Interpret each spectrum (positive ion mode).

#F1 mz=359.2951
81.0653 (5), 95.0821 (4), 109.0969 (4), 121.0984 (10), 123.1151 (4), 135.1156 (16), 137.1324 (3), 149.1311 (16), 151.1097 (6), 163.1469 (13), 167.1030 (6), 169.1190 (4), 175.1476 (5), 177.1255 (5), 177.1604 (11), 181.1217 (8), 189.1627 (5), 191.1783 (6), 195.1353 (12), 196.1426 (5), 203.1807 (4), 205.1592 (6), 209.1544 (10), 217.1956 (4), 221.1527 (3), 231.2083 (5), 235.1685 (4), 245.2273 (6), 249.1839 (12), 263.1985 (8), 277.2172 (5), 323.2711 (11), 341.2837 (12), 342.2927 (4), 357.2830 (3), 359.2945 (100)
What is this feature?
[M+H-H2O]+ of C24H40O3; best candidate, uncertain: Lithocholic acid, CC(CCC(=O)O)C1CCC2C3CCC4CC(O)CCC4(C)C3CCC12C. Likely class: Steroids and steroid derivatives. RT 280 s.
Fragment ions: 359.2945 C24H39O2+ (precursor); 342.2927 C24H38O+•; 341.2837 C24H37O+ (H2O lost); 323.2711 C24H35+ (2 H2O lost); 263.1985 C17H27O2+ (C7H12 lost); 249.1839 C16H25O2+; 235.1685 C15H23O2+; 231.2083 C17H27+; 221.1527 C14H21O2+; 217.1956 C16H25+; 205.1592 C14H21O+; 191.1783 C14H23+; 189.1627 C14H21+; 181.1217 C11H17O2+; 177.1255 C12H17O+; 175.1476 C13H19+; 163.1469 C12H19+; 149.1311 C11H17+; 137.1324 C10H17+; 135.1156 C10H15+; 123.1151 C9H15+
Candidates for C24H40O3 [M+H-H2O]+, with the chance of each: Lithocholic acid, CC(CCC(=O)O)C1CCC2C3CCC4CC(O)CCC4(C)C3CCC12C: 52%; CC(CCC(=O)O)C1CCC2C3CCC4(O)CCCCC4(C)C3CCC12C: 4%; CC(CCC(=O)O)C1CCC2C3CCC4CCCC(O)C4(C)C3CCC12C: 4%; other: 40%

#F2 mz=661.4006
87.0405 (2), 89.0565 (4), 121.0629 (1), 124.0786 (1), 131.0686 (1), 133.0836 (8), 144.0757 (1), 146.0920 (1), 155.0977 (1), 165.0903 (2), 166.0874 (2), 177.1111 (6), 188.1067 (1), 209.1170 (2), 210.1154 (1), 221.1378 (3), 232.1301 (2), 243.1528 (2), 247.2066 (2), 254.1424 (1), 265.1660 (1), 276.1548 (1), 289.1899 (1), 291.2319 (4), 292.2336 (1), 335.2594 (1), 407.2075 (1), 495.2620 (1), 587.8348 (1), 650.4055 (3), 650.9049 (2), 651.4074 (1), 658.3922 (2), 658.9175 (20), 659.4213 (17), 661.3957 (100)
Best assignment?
Tentative composition C30H61O15+. RT 278 s.

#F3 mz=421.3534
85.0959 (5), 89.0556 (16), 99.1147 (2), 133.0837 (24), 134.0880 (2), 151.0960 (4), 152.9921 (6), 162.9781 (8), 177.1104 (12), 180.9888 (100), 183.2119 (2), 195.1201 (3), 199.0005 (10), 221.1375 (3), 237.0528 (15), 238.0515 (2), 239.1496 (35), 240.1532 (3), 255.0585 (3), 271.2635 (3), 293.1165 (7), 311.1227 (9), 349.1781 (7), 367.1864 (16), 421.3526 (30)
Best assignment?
C23H49O6+; most likely C23H48O6 as [M+H]+. No structure assigned. Much of the strong signal is not assigned to this ion. RT 296 s.

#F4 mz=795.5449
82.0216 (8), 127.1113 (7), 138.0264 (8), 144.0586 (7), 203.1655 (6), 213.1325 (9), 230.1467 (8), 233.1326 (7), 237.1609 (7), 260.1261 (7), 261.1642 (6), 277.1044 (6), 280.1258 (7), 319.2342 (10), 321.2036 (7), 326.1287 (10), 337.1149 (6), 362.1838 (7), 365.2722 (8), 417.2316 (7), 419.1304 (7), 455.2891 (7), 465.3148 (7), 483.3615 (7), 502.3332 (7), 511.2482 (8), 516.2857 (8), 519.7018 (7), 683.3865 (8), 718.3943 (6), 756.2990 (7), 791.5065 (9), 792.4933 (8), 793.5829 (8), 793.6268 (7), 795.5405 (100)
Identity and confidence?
The ion is C39H80NaO14+. Another ion of the same compound would help confirm this. RT 266 s.

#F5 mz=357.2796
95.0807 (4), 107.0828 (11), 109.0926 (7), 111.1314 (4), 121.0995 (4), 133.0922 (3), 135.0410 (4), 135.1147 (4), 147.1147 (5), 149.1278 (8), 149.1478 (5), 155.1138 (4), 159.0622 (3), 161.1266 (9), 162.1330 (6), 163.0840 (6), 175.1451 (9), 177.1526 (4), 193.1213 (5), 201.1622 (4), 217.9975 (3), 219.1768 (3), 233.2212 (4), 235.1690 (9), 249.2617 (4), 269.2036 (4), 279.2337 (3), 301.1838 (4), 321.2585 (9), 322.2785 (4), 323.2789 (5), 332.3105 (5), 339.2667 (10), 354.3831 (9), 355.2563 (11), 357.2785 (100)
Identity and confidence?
Tentative composition C24H37O2+. RT 285 s.

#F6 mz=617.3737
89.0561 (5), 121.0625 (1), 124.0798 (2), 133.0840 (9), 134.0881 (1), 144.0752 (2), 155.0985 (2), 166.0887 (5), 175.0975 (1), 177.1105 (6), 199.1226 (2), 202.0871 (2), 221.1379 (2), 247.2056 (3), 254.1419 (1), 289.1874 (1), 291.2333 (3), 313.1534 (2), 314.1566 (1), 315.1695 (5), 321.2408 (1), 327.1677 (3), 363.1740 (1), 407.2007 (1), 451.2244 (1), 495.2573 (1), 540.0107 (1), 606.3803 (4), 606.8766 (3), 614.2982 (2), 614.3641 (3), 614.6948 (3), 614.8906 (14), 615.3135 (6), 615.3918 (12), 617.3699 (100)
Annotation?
Tentative composition C28H57O14+. A better scan would help confirm this. RT 279 s.

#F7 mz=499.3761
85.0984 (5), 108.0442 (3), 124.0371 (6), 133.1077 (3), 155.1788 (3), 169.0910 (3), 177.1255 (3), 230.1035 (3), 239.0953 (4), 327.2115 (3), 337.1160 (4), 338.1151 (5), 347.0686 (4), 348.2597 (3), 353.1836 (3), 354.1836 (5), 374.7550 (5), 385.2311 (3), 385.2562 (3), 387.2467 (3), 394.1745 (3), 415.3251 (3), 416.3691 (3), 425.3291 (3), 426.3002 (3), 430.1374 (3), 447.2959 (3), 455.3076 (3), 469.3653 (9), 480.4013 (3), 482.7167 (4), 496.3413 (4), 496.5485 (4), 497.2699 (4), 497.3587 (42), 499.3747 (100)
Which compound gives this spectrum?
Tentative composition C30H52NaO4+. RT 271 s.

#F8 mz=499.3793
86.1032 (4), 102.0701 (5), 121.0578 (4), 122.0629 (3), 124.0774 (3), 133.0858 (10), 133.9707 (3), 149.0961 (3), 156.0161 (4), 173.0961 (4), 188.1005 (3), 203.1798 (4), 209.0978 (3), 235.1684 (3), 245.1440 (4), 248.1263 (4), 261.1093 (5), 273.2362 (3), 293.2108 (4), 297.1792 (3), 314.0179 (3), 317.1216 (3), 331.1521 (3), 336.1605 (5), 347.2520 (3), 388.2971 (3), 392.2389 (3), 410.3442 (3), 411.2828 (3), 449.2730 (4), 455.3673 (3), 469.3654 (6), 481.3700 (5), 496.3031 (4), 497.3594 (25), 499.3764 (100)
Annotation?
Tentative composition C32H51O4+. RT 272 s.

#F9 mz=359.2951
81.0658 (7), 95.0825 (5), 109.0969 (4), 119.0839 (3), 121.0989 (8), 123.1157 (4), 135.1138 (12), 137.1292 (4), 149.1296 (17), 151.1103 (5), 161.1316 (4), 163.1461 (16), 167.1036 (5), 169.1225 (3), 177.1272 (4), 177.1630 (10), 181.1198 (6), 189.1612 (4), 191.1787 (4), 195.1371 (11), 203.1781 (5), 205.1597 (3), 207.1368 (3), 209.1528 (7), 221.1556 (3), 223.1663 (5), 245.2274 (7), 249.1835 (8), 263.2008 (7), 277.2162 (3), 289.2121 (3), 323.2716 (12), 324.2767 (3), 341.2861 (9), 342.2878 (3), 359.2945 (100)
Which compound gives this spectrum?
The ion is C24H39O2+. A better scan would help confirm this. RT 279 s.

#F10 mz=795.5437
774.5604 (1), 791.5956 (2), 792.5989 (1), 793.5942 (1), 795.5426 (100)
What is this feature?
Tentative composition C39H80NaO14+. Another ion of the same compound would help confirm this. RT 290 s.

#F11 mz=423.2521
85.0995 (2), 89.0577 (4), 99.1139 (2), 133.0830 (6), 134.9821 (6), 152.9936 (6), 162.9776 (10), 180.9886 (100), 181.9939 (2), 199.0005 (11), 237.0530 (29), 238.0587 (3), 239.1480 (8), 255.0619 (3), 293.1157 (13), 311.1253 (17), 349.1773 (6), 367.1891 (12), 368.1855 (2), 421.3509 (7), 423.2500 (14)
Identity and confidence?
[M+H]+ of C20H39O7P, probably dibutyl 2-dibutoxyphosphorylbutanedioate, CCCCOC(=O)CC(C(=O)OCCCC)P(=O)(OCCCC)OCCCC. RT 297 s.
Fragment ions: 423.2500 C20H40O7P+ (precursor); 367.1891 C16H32O7P+ (C4H8 lost); 349.1773 C16H30O6P+ (C4H10O lost); 311.1253 C12H24O7P+; 293.1157 C12H22O6P+; 180.9886 C4H6O6P+; 162.9776 C4H4O5P+; 152.9936 C3H6O5P+
Candidates for C20H39O7P [M+H]+, with the chance of each: dibutyl 2-dibutoxyphosphorylbutanedioate, CCCCOC(=O)CC(C(=O)OCCCC)P(=O)(OCCCC)OCCCC: 76%; other: 24%

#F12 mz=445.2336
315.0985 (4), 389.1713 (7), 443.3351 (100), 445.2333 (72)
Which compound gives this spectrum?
The ion is C20H39NaO7P+. Another ion of the same compound would help confirm this. Much of the strong signal is not assigned to this ion. RT 297 s.

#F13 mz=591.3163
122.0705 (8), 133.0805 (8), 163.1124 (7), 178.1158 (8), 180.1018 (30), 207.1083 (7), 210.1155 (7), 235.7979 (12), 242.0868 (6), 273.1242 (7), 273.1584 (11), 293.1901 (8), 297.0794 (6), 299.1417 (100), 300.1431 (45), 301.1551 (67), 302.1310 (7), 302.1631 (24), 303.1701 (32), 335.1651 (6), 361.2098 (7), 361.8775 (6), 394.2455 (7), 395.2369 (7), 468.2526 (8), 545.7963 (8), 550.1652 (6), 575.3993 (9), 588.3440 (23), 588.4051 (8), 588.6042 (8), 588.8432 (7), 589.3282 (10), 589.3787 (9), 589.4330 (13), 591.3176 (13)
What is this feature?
Tentative composition C33H43N4O6+. RT 270 s.
Fragment ions: 591.3176 C33H43N4O6+ (precursor); 468.2526 C31H34NO3+; 395.2369 C29H31O+; 394.2455 C24H32N3O2+; 361.2098 C20H29N2O4+; 303.1701 C17H23N2O3+; 302.1631 C20H20N3+; 301.1551 C17H21N2O3+; 299.1417 C22H19O+; 293.1901 C21H25O+; 273.1584 C16H21N2O2+; 207.1083 C6H15N4O4+; 180.1018 C10H14NO2+; 122.0705 C6H8N3+

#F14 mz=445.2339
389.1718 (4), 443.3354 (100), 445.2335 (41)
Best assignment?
The ion is C20H39NaO7P+. Another ion of the same compound would help confirm this. Much of the strong signal is not assigned to this ion. RT 296 s.

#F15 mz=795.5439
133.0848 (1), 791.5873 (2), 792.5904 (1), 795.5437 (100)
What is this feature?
Tentative composition C39H80NaO14+. Another ion of the same compound would help confirm this. RT 288 s.

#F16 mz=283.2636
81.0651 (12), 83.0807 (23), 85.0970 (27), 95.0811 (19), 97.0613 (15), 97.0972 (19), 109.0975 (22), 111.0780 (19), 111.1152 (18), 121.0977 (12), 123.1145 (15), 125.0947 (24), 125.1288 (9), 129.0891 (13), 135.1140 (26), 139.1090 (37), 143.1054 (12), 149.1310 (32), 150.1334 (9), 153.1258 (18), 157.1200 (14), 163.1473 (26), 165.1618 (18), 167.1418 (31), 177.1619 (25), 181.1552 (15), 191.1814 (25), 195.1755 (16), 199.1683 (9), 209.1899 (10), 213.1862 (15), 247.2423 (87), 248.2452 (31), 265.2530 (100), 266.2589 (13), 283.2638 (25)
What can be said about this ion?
C18H35O2+; most likely C18H34O2 as [M+H]+. No structure assigned. RT 287 s.

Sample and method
Source: Homo sapiens
MS platform: maXis
Study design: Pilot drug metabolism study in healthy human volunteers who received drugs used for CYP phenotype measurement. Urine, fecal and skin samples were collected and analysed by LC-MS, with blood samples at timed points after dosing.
Clinical group: healthy
Material: feces
Title: DrugMetabolism
Keywords: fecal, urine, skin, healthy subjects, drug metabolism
